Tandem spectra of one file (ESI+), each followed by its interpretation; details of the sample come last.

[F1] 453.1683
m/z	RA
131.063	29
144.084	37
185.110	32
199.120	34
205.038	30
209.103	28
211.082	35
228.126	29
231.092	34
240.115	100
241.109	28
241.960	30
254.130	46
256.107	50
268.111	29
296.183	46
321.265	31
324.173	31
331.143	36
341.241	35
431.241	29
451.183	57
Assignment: Tentative composition C24H30KO6+. This ion alone may not settle the call. (p = 0.73). Observed at 5.4 min.
Peaks:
  331.143 = C21H24KO+
  241.109 = C12H17O5+
  209.103 = C8H17O6+

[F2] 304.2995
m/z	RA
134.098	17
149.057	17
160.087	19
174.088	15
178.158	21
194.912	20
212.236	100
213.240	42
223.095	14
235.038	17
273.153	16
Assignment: Tentative composition C21H38N+. Observed at 5.6 min.

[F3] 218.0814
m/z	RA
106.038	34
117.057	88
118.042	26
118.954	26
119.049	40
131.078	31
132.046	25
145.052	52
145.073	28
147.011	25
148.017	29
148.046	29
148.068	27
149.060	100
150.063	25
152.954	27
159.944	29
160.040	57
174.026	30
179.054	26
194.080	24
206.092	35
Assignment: Tentative composition C12H12NO3+. May be an in-source fragment. Observed at 5.0 min.

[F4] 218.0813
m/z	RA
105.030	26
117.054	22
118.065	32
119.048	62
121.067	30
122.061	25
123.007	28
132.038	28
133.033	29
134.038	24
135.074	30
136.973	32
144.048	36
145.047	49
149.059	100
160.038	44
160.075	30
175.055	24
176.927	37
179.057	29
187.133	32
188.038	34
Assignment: Tentative composition C12H12NO3+. May be an in-source fragment. Observed at 5.0 min.

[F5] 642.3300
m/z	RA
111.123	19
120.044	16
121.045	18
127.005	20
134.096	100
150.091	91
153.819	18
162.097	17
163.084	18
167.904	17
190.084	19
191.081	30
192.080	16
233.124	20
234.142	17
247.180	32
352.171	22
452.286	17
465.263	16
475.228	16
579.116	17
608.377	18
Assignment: [M+H]+ of C36H43N5O6; a weak lead is Cycloaspeptide A, CC(C)CC1N=C(O)C(Cc2ccccc2)N(C)C(=O)C(C)N=C(O)c2ccccc2N=C(O)C(Cc2ccc(O)cc2)N(C)C1=O or something close to it. (p = 0.57). Observed at 5.4 min.
Peaks:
  352.171 = C25H22NO+
  233.124 = C8H17N4O4+
  192.080 = C14H10N+
  163.084 = C4H11N4O3+
  150.091 = C9H12NO+
  134.096 = C9H12N+
Candidates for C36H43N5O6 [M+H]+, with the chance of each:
  Cycloaspeptide A, CC(C)CC1N=C(O)C(Cc2ccccc2)N(C)C(=O)C(C)N=C(O)c2ccccc2N=C(O)C(Cc2ccc(O)cc2)N(C)C1=O, p=0.43
  none of these, p=0.57

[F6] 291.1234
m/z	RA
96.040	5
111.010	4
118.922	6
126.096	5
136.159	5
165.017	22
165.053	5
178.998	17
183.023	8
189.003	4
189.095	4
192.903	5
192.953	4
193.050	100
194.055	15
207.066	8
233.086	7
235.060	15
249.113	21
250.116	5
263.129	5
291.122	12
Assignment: Ion C16H19O5+, likely [M+H]+ of C16H18O5; structure open. (p = 0.80). Observed at 5.6 min.
Peaks:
  291.122 = C16H19O5+ precursor
  263.129 = C15H19O4+ loss of CO
  249.113 = C14H17O4+ loss of C2H2O
  235.060 = C12H11O5+ loss of C4H8
  207.066 = C11H11O4+ loss of C5H8O
  193.050 = C10H9O4+ loss of C6H10O
  165.017 = C8H5O4+

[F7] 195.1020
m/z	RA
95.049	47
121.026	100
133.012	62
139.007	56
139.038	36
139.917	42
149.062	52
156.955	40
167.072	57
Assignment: Ion C11H15O3+, likely [M+H]+ of C11H14O3; structure open. Much of the strong signal is not assigned to this ion. Observed at 5.5 min.

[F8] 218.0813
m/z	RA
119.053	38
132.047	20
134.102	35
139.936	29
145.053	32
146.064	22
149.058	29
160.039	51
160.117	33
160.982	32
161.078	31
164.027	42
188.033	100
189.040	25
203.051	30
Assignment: Formula candidates: C12H12NO3+, score 0.62. If right, neutral C12H11NO3, [M+H]+. Assuming C12H12NO3+: fragments: 188.033 C10H6NO3+, 160.039 C9H6NO2+. Observed at 5.3 min.

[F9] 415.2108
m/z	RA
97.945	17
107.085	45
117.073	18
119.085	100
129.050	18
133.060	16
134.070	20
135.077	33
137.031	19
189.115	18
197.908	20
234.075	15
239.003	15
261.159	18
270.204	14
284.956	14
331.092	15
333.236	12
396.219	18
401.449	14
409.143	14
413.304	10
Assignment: Tentative composition C24H31O6+. This scan alone may not settle the call. Much of the strong signal is not assigned to this ion. Observed at 5.4 min.

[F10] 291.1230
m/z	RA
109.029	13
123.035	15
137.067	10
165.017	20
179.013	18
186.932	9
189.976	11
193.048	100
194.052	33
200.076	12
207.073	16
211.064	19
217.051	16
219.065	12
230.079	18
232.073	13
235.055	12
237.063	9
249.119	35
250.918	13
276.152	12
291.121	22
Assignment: Tentative composition C16H19O5+. This scan alone may not settle the call. Much of the strong signal is not assigned to this ion. Observed at 5.8 min.

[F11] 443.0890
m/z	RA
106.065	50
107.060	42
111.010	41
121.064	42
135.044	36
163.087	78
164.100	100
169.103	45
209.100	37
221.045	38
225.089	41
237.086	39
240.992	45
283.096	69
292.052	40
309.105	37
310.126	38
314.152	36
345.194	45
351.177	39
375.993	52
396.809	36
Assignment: The ion is C19H20N2NaO7S+. Class: Benzopyrans. This ion alone may not settle the call. (p = 0.97). Observed at 4.8 min.
Peaks:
  163.087 = C9H11N2O+
  135.044 = C8H7O2+
  111.010 = C2H7O3S+
  107.060 = C6H7N2+

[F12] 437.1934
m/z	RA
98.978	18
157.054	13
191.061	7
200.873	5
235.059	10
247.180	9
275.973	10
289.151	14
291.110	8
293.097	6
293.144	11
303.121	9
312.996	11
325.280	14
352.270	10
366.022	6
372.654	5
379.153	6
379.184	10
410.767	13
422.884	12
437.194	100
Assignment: Tentative composition C24H30NaO6+. This scan alone may not settle the call. Observed at 5.4 min.

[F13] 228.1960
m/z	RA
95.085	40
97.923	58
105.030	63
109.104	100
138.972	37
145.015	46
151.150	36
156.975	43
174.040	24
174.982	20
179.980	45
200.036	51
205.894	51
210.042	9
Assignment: Tentative composition C13H26NO2+. This scan alone may not settle the call. Much of the strong signal is not assigned to this ion. Observed at 4.8 min.

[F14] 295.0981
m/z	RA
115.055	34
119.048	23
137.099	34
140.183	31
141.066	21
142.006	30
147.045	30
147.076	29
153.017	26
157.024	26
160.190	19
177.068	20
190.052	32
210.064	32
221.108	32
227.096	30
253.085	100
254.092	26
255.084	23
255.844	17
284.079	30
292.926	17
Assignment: The ion is C18H15O4+. This scan alone may not settle the call. Much of the strong signal is not assigned to this ion. Observed at 5.3 min.

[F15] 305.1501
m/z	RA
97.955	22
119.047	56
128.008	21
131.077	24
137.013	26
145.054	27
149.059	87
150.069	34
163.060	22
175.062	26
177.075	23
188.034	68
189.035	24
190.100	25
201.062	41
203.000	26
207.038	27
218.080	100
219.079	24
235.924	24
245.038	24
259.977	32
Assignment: Ion C16H21N2O4+, likely [M+H]+ of C16H20N2O4; structure open. Class: Indoles and derivatives. This scan alone may not settle the call. (p = 0.89). Observed at 5.3 min.
Peaks:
  218.080 = C12H12NO3+ loss of C4H9NO
  207.038 = C9H7N2O4+ loss of C7H14
  188.034 = C10H6NO3+
  149.059 = C9H9O2+
  119.047 = C3H7N2O3+
Candidates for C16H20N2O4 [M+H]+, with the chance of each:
  (4,7-dimethoxy-1-methylindol-2-yl)-morpholin-4-ylmethanone, COc1ccc(OC)c2c1cc(C(=O)N1CCOCC1)n2C, p=0.24
  none of these, p=0.76

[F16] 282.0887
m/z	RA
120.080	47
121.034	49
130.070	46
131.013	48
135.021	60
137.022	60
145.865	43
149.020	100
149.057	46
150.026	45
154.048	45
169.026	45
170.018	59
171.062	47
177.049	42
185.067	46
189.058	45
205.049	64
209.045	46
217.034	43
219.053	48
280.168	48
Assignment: Tentative composition C18H13NNaO+. This ion alone may not settle the call. Much of the strong signal is not assigned to this ion. Observed at 5.3 min.

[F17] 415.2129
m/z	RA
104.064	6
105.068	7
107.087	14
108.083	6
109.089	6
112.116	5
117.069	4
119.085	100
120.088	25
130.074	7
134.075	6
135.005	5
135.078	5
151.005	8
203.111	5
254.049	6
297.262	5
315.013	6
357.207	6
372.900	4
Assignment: Tentative composition C24H31O6+. (p = 0.81). Observed at 5.4 min.
Peaks:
  357.207 = C22H29O4+ loss of C2H2O2
  119.085 = C9H11+
  117.069 = C9H9+
  107.087 = C8H11+
Candidates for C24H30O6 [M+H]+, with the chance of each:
  Dimethyldibenzylidene sorbitol, Cc1ccc(C2OC3COC(c4ccc(C)c(C)c4)OC3C(C(O)CO)O2)cc1C, p=0.09
  CCc1ccc(C2OC3COC(c4ccc(CC)cc4)OC3C(C(O)CO)O2)cc1, p=0.04
  none of these, p=0.87

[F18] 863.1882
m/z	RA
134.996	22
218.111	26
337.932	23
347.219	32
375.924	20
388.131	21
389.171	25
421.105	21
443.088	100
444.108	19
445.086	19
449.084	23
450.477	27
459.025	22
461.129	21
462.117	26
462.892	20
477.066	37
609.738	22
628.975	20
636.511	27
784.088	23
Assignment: [2M+Na]+ of C19H20N2O7S; a weak lead is CC1(C)CC(=O)c2c(O)cc(OCC(=O)Nc3ccc(S(N)(=O)=O)cc3)cc2O1 or something close to it. Class: Benzopyrans. This ion alone may not settle the call. (p = 0.55). Observed at 4.8 min.
Peaks:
  218.111 = C6H17N3NaO4+

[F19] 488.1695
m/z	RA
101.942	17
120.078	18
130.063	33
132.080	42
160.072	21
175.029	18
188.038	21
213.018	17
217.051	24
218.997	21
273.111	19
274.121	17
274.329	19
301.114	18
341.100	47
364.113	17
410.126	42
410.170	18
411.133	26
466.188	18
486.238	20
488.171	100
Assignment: [M+Na]+ of C26H27NO7; a weak lead is Cc1cc(=O)oc2c3c(cc(OCC(=O)NC(Cc4ccccc4)C(=O)O)c12)OC(C)(C)CC3 or something close to it. This ion alone may not settle the call. (p = 0.50). Observed at 5.3 min.
Peaks:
  488.171 = C26H27NNaO7+ precursor
  364.113 = C19H19NNaO5+
  217.051 = C12H9O4+
  160.072 = C8H11NNaO+
  130.063 = C7H9NNa+
  120.078 = C6H11NNa+

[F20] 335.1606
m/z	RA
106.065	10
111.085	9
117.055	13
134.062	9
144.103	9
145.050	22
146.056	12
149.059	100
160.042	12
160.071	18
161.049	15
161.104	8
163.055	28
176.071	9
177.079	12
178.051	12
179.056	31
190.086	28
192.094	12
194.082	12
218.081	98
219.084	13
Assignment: Ion C17H23N2O5+, likely [M+H]+ of C17H22N2O5; structure open. Class: Carboxylic acids and derivatives. (p = 0.74). Observed at 5.0 min.
Peaks:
  218.081 = C12H12NO3+
  194.082 = C10H12NO3+
  190.086 = C11H12NO2+
  178.051 = C9H8NO3+
  176.071 = C10H10NO2+
  163.055 = C13H7+
  149.059 = C9H9O2+
  145.050 = C6H9O4+
  144.103 = C7H14NO2+
  134.062 = C8H8NO+
  117.055 = C5H9O3+
  106.065 = C7H8N+
Candidates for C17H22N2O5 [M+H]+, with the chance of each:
  COc1cc(OC)c2cc(C(=O)NC(C(=O)O)C(C)C)n(C)c2c1, p=0.38
  COc1cc2cc(C(=O)NC(C(=O)O)C(C)C)n(C)c2cc1OC, p=0.09
  COc1ccc(OC)c2c1cc(C(=O)NC(C(=O)O)C(C)C)n2C, p=0.05
  none of these, p=0.48

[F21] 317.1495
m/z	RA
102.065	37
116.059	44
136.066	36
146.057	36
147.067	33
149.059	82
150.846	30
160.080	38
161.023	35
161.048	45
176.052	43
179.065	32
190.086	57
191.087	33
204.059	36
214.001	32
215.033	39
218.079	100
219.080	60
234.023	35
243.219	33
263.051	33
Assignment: Tentative composition C17H21N2O4+. This ion alone may not settle the call. (p = 0.89). Observed at 4.9 min.
Peaks:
  219.080 = C16H11O+ loss of CH10N2O3
  218.079 = C12H12NO3+ loss of C5H9NO
  215.033 = C12H7O4+
  191.087 = C15H11+
  190.086 = C11H12NO2+
  161.023 = C9H5O3+
  149.059 = C9H9O2+
  147.067 = C6H11O4+

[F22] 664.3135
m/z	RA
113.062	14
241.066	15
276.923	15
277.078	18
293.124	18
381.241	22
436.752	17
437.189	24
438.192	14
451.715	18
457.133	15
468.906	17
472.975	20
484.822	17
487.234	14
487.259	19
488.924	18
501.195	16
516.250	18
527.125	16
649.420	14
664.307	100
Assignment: [M+Na]+ of C36H43N5O6; a weak lead is Cycloaspeptide A, CC(C)CC1N=C(O)C(Cc2ccccc2)N(C)C(=O)C(C)N=C(O)c2ccccc2N=C(O)C(Cc2ccc(O)cc2)N(C)C1=O or something close to it. This ion alone may not settle the call. (p = 0.52). Observed at 5.5 min.
Peaks:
  664.307 = C36H43N5NaO6+ precursor
  457.133 = C24H22N2NaO6+
  113.062 = C6H9O2+

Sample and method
Instrument: maXis
Material: natural product library compound MLS001162662
Method: Bruker maXis qTOF, positive ESI, C18 reversed phase LC-MS/MS
Run type: standard
Dataset: NIH Natural Products Library
